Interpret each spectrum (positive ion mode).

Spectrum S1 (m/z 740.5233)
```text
{95.0846, 73} "C7H11+"
{109.1017, 60} "C8H13+"
{121.1020, 31}
{123.1162, 48} "C9H15+"
{137.1326, 32}
{184.0732, 128} "C5H15NO4P+"
{245.2246, 33}
{263.2358, 112} "C18H31O+"
{306.2803, 98}
{337.2726, 95} "C21H37O3+"
{597.4863, 47}
{599.5038, 1000} "C39H67O4+"
{600.5069, 444}
{601.5103, 93}
{603.5338, 754} "C39H71O4+"
{604.5393, 180}
```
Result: Tentative composition C41H75NO8P+. (p = 0.84). RT = 11.2 min

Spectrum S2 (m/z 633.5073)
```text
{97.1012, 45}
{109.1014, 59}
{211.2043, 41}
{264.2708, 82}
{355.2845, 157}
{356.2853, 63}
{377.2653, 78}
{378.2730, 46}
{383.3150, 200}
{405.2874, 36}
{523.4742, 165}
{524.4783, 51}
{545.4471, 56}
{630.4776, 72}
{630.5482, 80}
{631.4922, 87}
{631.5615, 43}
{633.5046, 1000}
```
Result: Ion C37H70NaO6+, likely [M+Na]+ of C37H70O6; structure open. RT = 10.8 min

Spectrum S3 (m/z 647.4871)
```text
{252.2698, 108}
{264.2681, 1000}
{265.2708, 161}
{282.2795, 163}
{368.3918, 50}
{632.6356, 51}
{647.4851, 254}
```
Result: Tentative composition C37H68NaO7+. A better scan would help confirm this. Much of the strong signal is not assigned to this ion. RT = 11.3 min

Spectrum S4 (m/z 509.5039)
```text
{226.2163, 206} "C14H28NO+"
{227.2190, 30}
{243.2407, 30}
{253.2631, 185} "C16H33N2+"
{254.2475, 882} "C16H32NO+"
{255.2518, 166}
{256.2600, 56}
{271.2762, 161}
{272.2761, 44}
{281.2962, 157}
{282.2790, 1000} "C18H36NO+"
{283.2817, 205}
{299.3053, 174} "C18H39N2O+"
{300.3088, 32}
{310.3106, 210} "C20H40NO+"
{311.3108, 52}
{327.3397, 31}
```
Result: Tentatively N-[2-(tetradecanoylamino)ethyl]hexadecanamide, CCCCCCCCCCCCCCCC(=O)NCCNC(=O)CCCCCCCCCCCCC or a related isomer (C32H64N2O2, [M+H]+). Likely class: Fatty Acyls. (p = 0.50). RT = 11.2 min.
Candidates for C32H64N2O2 [M+H]+, with the chance of each: N-[2-(tetradecanoylamino)ethyl]hexadecanamide, CCCCCCCCCCCCCCCC(=O)NCCNC(=O)CCCCCCCCCCCCC (0.50); something else (0.50)

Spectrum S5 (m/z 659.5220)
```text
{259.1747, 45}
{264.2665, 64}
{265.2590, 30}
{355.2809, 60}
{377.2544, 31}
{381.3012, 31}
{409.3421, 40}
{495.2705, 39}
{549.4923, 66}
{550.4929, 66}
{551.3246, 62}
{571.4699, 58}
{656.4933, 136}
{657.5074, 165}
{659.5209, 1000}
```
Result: Tentative composition C39H72NaO6+. RT = 11.0 min

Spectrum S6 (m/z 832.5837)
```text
{86.0971, 90} "C5H12N+"
{146.9816, 382} "C2H5NaO4P+"
{184.0729, 1000}
{185.0765, 52}
{341.3052, 49} "C21H41O3+"
{573.4881, 61} "C37H65O4+"
{627.5406, 98}
{628.5383, 44} "C35H76NNaO4P+"
{649.5159, 630}
{650.5198, 286}
{651.5194, 80}
{773.5085, 469} "C43H75NaO8P+ (C3H9N lost)"
{774.5129, 220}
{775.5148, 53}
{832.5816, 659} "precursor"
```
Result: Tentative composition C46H84NNaO8P+. (p = 0.61). RT = 9.9 min

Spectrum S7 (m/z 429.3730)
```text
{109.1002, 70} "C8H13+"
{137.0577, 59}
{149.0985, 134}
{151.0748, 128} "C9H11O2+"
{163.1130, 215}
{165.0549, 85}
{165.0901, 1000} "C10H13O2+"
{166.0938, 145}
{167.0699, 210}
{175.1114, 51} "C12H15O+"
{177.0910, 312} "C11H13O2+"
{191.1072, 262} "C12H15O2+"
{201.1262, 51} "C14H17O+"
{205.1244, 136}
{207.1017, 70}
{219.1378, 77} "C14H19O2+"
{233.1548, 58}
{429.3728, 250} "precursor"
```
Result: Ion formula C29H49O2+; adduct and structure open. A better scan would help confirm this. (p = 0.94). RT = 10.8 min

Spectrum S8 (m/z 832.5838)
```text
{86.0969, 43} "C5H12N+"
{146.9814, 199} "C2H5NaO4P+"
{184.0726, 1000}
{185.0767, 45}
{573.4877, 39}
{577.5226, 32}
{627.5359, 59}
{647.4999, 33}
{649.5168, 283}
{650.5219, 135}
{651.5281, 34}
{771.4956, 33}
{773.5078, 218} "C43H75NaO8P+ (C3H9N lost)"
{774.5110, 82}
{830.5723, 43}
{832.5824, 300} "precursor"
```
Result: Tentative composition C46H84NNaO8P+. Likely class: Glycerophospholipids. (p = 0.61). RT = 10.1 min

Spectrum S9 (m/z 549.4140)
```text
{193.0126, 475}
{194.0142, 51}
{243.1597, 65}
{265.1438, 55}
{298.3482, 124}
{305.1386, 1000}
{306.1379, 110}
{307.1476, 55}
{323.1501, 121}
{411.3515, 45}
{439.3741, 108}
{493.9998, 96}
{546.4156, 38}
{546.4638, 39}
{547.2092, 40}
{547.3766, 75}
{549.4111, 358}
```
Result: Tentative composition C31H58NaO6+. A better scan would help confirm this. Much of the strong signal is not assigned to this ion. RT = 11.4 min

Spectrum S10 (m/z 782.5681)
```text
{146.9813, 242} "C2H5NaO4P+"
{184.0729, 1000}
{185.0766, 48}
{575.5021, 33}
{577.5195, 51} "C37H69O4+"
{597.4857, 78}
{598.4905, 39}
{599.5005, 110}
{600.5046, 43}
{721.4790, 66}
{723.4932, 100} "C39H73NaO8P+ (C3H9N lost)"
{724.4985, 38}
{780.5516, 121}
{782.5673, 182} "precursor"
```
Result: Tentative composition C42H82NNaO8P+. Likely class: Glycerophospholipids. (p = 0.86). RT = 10.4 min

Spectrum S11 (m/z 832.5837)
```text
{86.0961, 43} "C5H12N+"
{146.9812, 253} "C2H5NaO4P+"
{184.0730, 1000}
{185.0764, 50}
{341.3068, 33}
{573.4876, 41} "C37H65O4+"
{627.5357, 61} "C41H71O4+"
{647.5016, 33}
{649.5172, 317}
{650.5226, 141}
{651.5270, 33}
{773.5088, 218} "C43H75NaO8P+ (C3H9N lost)"
{774.5146, 113} "C43H76NaO8P+•"
{832.5802, 334} "precursor"
```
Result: Tentative composition C46H84NNaO8P+. Likely class: Glycerophospholipids. (p = 0.61). RT = 10.0 min

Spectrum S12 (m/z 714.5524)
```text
{184.0729, 41}
{233.2260, 44} "C17H29+"
{245.2258, 44} "C18H29+"
{250.2526, 102} "C17H32N+"
{262.2526, 1000} "C18H32N+"
{263.2558, 211}
{272.2581, 53} "C16H34NO2+"
{280.2631, 118} "C18H34NO+"
{504.4782, 49} "C33H62NO2+"
{516.4773, 213} "C34H62NO2+"
{517.4807, 84}
{518.4905, 51} "C34H64NO2+"
{534.4875, 162} "C34H64NO3+"
{535.4904, 65}
{575.5034, 38}
{696.5410, 61} "C40H74NO8+ (H2O lost)"
```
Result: Tentatively the lipid HexCer 34:2;O3 (C40H75NO9, [M+H]+). (p = 0.53). RT = 9.9 min

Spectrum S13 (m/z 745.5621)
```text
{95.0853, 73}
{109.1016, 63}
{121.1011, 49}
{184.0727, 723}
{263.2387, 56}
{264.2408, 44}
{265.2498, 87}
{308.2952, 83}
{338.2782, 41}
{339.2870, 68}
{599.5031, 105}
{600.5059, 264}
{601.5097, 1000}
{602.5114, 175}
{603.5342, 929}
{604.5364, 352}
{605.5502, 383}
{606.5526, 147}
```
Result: Precursor loses C6H10O4 to 599.5031. By mass alone: 109.1016 C8H13+, 95.0853 C7H11+. RT = 10.8 min

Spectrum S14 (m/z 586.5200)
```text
{306.2786, 1000} "C20H36NO+"
{307.2821, 217}
{308.2832, 33}
{324.2894, 216} "C20H38NO2+"
{325.2909, 59}
```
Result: Ion C38H68NO3+, likely [M+H]+ of C38H67NO3; structure open. Likely class: Fatty Acyls. (p = 0.89). RT = 11.4 min.
Candidates for C38H67NO3 [M+H]+, with the chance of each: CCCCCC=CCC=CCCCCCCCC(=O)NCCOC(=O)CCCCCCCC=CCC=CCCCCC (in silico) (0.17); CCCCCC=CCC=CCCCCCCCC(=O)N(CCO)C(=O)CCCCCCCC=CCC=CCCCCC (0.14); something else (0.69)

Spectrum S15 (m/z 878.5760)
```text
{188.0912, 111} "C8H14NO4+"
{206.1023, 30}
{239.2358, 32}
{305.9816, 251}
{306.9796, 36}
{575.5033, 1000} "C37H67O4+"
{576.5073, 432}
{577.5136, 80}
{860.5692, 31}
{878.5753, 35} "precursor"
```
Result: Tentatively CCCCCC=CCC=CCCCCCCCC(=O)OC(COC(=O)CCCCCCCCCCCCCCC)COP(=O)(O)OCCNCC1(O)OCC(O)C(O)C1O or a related isomer (C45H84NO13P, [M+H]+). Likely class: Glycerophospholipids. (p = 0.59). RT = 10.5 min.
Candidates for C45H84NO13P [M+H]+, with the chance of each: CCCCCC=CCC=CCCCCCCCC(=O)OC(COC(=O)CCCCCCCCCCCCCCC)COP(=O)(O)OCCNCC1(O)OCC(O)C(O)C1O (0.59); something else (0.41)

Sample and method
Source given for the study: food metagenome
Instrument: maXis
Preparation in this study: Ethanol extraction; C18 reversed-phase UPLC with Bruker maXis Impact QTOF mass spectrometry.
Material: food
Extract: ethanol
Method: C18 RP-UPLC, Bruker maXis Impact QTOF
Project: ONR - Human Diet - QTOF
Accession: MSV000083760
